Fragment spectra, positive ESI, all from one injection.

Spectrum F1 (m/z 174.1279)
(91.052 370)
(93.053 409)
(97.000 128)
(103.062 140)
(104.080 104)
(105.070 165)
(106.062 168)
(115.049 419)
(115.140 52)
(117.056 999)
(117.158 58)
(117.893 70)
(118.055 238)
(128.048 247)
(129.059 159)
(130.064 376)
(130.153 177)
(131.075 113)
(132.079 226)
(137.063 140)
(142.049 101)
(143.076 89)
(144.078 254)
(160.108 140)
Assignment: Ion C12H16N+, likely [M+H]+ of C12H15N; structure open. Much of the strong signal is not assigned to this ion. Observed at 1843 s.

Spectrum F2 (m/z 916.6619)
(101.056 35)
(116.057 35)
(133.078 58)
(135.125 42)
(270.706 38)
(278.181 49)
(293.261 34)
(306.193 33)
(309.101 39)
(309.276 863) C20H37O2+
(310.279 999)
(311.285 314)
(312.303 35)
(341.339 41) C22H45O2+
(347.243 48) C18H35O6+
(349.215 36)
(363.224 42)
(373.253 40)
(385.283 52)
(386.269 39)
(387.265 55)
(468.307 34)
(486.358 41)
(501.732 41)
(519.355 66)
(532.392 44) C32H54NO5+
(549.343 33)
(558.385 49)
(560.404 48) C30H59NO6P+
(574.549 36)
(588.320 33)
(649.169 43)
(743.469 43)
(900.656 48)
(901.648 127)
(902.612 112)
Assignment: Best ion formula, uncertain: C50H95NO11P+. Confidence 0.59. Observed at 1861 s.

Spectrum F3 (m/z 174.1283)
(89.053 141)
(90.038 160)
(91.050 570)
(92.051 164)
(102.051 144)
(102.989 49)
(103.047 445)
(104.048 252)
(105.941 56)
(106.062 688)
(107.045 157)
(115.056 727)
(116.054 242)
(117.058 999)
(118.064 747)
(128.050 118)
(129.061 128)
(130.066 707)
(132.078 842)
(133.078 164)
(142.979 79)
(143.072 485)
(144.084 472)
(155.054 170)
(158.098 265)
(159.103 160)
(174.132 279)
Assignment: Composition C12H16N+; not identified further. Much of the strong signal is not assigned to this ion. Observed at 1890 s.

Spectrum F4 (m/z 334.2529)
(105.072 6)
(106.064 109) C7H8N+
(107.067 10)
(117.067 5)
(118.065 9) C8H8N+
(119.084 58) C9H11+
(120.078 42) C8H10N+
(130.065 6) C9H8N+
(133.099 7) C10H13+
(134.097 8) C9H12N+
(144.084 9)
(158.098 13)
(262.157 33) C19H20N+ (C5H12 lost)
(263.163 8)
(264.171 16) C19H22N+ (C5H10 lost)
(276.169 6)
(278.188 31) C20H24N+ (C4H8 lost)
(279.191 11)
(332.239 19)
(334.253 999) C24H32N+ precursor
Assignment: Best ion formula, uncertain: C24H32N+. Confidence 0.71. Observed at 1934 s.
Candidates for C24H31N [M+H]+, with the chance of each: 12% CC12CCCCC1=CCC1C2CCC2(C)C(c3cccnc3)=CCC12; 88% something else

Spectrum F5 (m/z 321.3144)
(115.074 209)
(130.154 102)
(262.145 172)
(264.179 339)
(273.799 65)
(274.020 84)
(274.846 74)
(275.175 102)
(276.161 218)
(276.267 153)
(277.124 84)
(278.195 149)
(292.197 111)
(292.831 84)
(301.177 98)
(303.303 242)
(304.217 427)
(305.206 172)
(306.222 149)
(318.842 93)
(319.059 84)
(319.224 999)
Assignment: Best ion formula, uncertain: C22H41O+. Another ion of the same compound would help confirm this. Observed at 2055 s.

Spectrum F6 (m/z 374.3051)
(110.059 999) C6H8NO+
(111.061 52)
(351.157 95)
(352.150 37)
(353.152 46)
(372.266 145)
Assignment: Best ion formula, uncertain: C24H40NO2+. Confidence 0.65. Observed at 2067 s.

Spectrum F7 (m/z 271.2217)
(91.980 36)
(95.061 108) C5H7N2+
(101.069 79)
(106.062 147)
(112.081 99)
(116.053 571) C5H10NS+
(117.051 118)
(120.040 34)
(130.071 60)
(130.159 999) C8H20N+
(131.141 154)
(133.114 94)
(135.971 72)
(154.178 91)
(192.126 65)
(243.175 60)
(263.311 82)
(264.751 101)
(269.197 99)
Assignment: Best ion formula, uncertain: C15H31N2S+. Confidence 0.51. Observed at 2421 s.
Candidates for C15H30N2S [M+H]+, with the chance of each: 44% 3-cyclohexyl-1,1-bis(2-methylpropyl)thiourea, CC(C)CN(CC(C)C)C(=S)NC1CCCCC1; 56% something else

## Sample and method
Species: Bacteria (unidentified marine isolate)
MS platform: micrOTOF-Q II
Preparation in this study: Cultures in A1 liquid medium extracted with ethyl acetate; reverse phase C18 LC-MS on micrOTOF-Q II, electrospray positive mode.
Medium: A1 liquid medium
Setting: cnidarian-associated
Material: bacterial culture extract
Extract: ethyl acetate
Insecticidal activity class: C
Method: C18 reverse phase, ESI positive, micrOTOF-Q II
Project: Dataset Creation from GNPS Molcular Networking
Keywords: Marine, Bacteria
